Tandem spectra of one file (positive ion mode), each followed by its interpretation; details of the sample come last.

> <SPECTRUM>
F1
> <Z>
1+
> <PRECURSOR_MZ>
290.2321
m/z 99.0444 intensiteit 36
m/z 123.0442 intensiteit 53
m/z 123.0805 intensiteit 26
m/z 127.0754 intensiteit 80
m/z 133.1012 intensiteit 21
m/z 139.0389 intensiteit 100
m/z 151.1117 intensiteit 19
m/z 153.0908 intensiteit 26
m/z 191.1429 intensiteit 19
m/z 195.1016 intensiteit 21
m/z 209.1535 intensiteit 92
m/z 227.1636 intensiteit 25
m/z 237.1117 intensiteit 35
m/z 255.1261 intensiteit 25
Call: Tentative composition C15H32NO4+. This scan alone may not settle the call. Observed at 138 s.
Assigned peaks: 99.0444 = C5H7O2+; 123.0442 = C7H7O2+; 127.0754 = C7H11O2+; 151.1117 = C10H15O+; 191.1429 = C13H19O+ (loss of C2H13NO3); 209.1535 = C13H21O2+ (loss of C2H11NO2); 227.1636 = C13H23O3+ (loss of C2H9NO)

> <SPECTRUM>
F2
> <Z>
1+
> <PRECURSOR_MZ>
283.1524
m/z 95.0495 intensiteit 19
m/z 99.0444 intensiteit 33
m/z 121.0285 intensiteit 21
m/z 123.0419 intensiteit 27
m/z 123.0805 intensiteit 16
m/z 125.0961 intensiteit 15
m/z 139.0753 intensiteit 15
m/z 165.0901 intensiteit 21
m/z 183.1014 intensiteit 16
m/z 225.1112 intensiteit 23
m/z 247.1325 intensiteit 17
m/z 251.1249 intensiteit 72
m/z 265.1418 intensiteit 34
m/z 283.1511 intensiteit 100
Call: Mass differences fit H2O to 265.1418, 2 H2O to 247.1325. Fragments with one fitting formula: 99.0444 C5H7O2+, 95.0495 C6H7O+. Observed at 145 s.

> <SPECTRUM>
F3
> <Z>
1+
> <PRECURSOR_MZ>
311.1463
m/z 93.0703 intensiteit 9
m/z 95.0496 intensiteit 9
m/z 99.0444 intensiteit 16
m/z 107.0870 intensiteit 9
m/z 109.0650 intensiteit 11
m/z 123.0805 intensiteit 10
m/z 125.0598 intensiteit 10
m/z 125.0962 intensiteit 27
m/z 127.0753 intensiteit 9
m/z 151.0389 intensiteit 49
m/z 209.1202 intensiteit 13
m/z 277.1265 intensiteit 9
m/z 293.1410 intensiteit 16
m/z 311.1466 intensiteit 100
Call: Tentative composition C14H24NaO6+. Another ion of the same compound would help confirm this. Observed at 137 s.
Assigned peaks: 93.0703 = C7H9+; 95.0496 = C6H7O+; 99.0444 = C5H7O2+; 109.0650 = C7H9O+; 125.0598 = C7H9O2+; 127.0753 = C7H11O2+; 151.0389 = C8H7O3+; 311.1466 = precursor

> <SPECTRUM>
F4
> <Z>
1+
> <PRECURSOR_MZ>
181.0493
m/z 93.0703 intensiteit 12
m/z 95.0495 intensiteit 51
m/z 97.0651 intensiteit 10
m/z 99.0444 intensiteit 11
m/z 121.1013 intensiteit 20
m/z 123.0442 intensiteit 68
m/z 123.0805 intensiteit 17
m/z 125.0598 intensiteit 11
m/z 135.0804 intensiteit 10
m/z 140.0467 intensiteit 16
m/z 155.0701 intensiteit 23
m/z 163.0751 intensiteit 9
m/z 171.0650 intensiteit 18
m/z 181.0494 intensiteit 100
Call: Likely Syringic acid, COc1cc(C(=O)O)cc(OC)c1O or a close isomer (C9H10O5, [M+H-H2O]+). Observed at 137 s.
Assigned peaks: 93.0703 = C7H9+ (loss of C2O4); 95.0495 = C6H7O+ (loss of C3H2O3); 97.0651 = C6H9O+ (loss of C3O3); 99.0444 = C5H7O2+ (loss of C4H2O2); 123.0442 = C7H7O2+ (loss of C2H2O2); 125.0598 = C7H9O2+ (loss of C2O2); 140.0467 = C7H8O3+•; 181.0494 = precursor
Candidates for C9H10O5 [M+H-H2O]+, with the chance of each: Syringic acid, COc1cc(C(=O)O)cc(OC)c1O (0.41); other (0.59)

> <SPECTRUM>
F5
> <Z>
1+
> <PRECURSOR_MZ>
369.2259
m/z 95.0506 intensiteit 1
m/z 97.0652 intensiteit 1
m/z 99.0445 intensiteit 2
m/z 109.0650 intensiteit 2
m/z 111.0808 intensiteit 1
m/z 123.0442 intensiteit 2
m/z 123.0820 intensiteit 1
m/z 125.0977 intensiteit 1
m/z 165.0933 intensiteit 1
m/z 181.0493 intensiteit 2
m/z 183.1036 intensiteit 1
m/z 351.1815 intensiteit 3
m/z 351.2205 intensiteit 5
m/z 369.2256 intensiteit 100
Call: Fragments with one fitting formula: 123.0442 C7H7O2+, 111.0808 C7H11O+, 109.0650 C7H9O+, 99.0445 C5H7O2+, 97.0652 C6H9O+. Observed at 142 s.

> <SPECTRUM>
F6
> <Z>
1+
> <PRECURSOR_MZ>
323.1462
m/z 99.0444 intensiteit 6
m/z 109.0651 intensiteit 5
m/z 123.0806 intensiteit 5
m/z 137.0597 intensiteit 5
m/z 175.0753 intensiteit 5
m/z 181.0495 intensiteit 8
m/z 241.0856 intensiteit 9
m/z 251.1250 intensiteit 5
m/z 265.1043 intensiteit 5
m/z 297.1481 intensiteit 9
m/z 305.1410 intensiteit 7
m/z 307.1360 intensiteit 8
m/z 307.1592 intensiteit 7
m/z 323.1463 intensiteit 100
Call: Tentative composition C15H24NaO6+. Observed at 140 s.
Assigned peaks: 99.0444 = C5H7O2+; 109.0651 = C7H9O+; 137.0597 = C8H9O2+; 175.0753 = C11H11O2+; 181.0495 = C9H9O4+; 251.1250 = C12H20NaO4+ (loss of C3H4O2); 265.1043 = C12H18NaO5+ (loss of C3H6O); 323.1463 = precursor

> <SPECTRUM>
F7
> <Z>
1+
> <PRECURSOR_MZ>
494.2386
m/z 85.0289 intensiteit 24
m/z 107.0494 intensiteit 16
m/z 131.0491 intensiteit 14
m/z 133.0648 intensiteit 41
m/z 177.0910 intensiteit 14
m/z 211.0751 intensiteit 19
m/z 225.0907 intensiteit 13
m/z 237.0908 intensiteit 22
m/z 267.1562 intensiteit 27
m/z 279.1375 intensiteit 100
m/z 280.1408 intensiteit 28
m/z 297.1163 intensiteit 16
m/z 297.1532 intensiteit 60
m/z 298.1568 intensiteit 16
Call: Ion C25H36NO9+, likely [M+NH4]+ of C25H32O9; structure open. Observed at 137 s.
Assigned peaks: 85.0289 = C4H5O2+; 107.0494 = C7H7O+; 131.0491 = C9H7O+; 133.0648 = C9H9O+; 177.0910 = C11H13O2+; 211.0751 = C14H11O2+; 225.0907 = C15H13O2+; 237.0908 = C16H13O2+; 297.1532 = C12H25O8+

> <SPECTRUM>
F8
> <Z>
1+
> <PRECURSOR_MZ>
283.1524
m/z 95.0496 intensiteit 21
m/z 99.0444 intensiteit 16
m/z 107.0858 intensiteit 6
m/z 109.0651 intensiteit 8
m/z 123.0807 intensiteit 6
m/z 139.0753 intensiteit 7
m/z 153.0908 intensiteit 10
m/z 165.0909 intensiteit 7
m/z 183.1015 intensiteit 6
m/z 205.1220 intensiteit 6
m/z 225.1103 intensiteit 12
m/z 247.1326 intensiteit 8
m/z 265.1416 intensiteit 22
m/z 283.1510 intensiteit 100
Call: Mass differences fit H2O to 265.1416, 2 H2O to 247.1326. Fragments with one fitting formula: 109.0651 C7H9O+, 107.0858 C8H11+, 99.0444 C5H7O2+. Observed at 139 s.

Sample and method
Listed for the study as a whole: Homo sapiens, environmental samples
Mass spectrometer: Orbitrap (Q-Exactive)
Study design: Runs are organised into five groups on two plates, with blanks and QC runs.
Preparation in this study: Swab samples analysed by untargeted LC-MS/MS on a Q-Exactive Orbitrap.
Material: swab
MassIVE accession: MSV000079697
